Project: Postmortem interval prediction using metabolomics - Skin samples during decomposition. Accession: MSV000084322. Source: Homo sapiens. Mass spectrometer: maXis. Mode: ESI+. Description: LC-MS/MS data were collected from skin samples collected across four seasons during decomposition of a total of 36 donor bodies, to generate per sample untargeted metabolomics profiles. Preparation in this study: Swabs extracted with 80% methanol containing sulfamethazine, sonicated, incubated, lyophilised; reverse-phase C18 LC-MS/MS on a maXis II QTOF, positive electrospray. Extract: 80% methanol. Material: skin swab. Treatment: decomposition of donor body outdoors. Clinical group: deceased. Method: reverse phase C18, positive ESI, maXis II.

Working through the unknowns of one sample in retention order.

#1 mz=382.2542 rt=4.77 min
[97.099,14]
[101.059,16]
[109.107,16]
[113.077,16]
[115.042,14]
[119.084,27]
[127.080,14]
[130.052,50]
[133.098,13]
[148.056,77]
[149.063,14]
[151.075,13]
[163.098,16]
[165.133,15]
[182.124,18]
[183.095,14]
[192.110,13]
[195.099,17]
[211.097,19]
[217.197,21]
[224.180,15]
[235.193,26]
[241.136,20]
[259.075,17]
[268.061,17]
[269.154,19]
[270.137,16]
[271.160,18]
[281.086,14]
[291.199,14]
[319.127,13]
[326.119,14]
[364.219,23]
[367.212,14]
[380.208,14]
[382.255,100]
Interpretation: Tentative composition C21H36NO5+. This scan alone may not settle the call. Some main peaks are unassigned, so the spectrum may be mixed.

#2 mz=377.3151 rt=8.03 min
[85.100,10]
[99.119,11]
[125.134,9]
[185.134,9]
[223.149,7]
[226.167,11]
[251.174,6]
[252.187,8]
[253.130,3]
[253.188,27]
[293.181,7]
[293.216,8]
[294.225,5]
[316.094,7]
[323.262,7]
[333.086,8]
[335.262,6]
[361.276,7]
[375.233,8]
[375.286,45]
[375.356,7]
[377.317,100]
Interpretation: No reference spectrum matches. No confident formula. Fragments with one fitting formula: 125.134 C9H17+, 85.100 C6H13+.

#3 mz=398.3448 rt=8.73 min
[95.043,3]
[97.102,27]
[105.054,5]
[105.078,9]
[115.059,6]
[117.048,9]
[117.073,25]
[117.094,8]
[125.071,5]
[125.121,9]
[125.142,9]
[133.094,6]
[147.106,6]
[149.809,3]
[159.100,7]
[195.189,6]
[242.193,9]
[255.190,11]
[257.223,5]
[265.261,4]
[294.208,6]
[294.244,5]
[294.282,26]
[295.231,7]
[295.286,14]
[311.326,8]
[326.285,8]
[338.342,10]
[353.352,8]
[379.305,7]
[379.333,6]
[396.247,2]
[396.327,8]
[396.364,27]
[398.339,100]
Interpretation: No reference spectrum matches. No confident formula. Fragments with one fitting formula: 105.054 C4H9O3+, 97.102 C7H13+.

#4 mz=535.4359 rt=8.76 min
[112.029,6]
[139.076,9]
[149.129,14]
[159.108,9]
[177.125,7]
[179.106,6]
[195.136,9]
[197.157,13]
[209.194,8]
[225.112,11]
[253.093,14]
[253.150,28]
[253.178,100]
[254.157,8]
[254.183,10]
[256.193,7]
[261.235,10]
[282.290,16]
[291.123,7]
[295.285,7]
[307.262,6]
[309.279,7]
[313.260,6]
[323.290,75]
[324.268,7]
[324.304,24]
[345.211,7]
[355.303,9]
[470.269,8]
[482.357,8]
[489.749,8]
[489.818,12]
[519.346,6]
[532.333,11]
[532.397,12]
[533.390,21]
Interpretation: Tentative composition C33H59O5+. Some main peaks are unassigned, so the spectrum may be mixed.

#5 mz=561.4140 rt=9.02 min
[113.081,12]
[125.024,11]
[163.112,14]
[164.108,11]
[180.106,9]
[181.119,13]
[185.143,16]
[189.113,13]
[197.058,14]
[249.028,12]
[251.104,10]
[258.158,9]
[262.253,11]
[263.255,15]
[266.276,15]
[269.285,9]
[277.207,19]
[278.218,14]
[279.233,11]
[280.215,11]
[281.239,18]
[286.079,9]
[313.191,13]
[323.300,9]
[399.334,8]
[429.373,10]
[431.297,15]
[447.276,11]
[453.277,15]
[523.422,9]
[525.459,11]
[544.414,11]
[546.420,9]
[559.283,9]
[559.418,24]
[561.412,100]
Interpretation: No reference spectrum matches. No confident formula. Losses from the precursor: C5H8O4 to 429.373. Fragments with one fitting formula: 113.081 C4H9N4+.
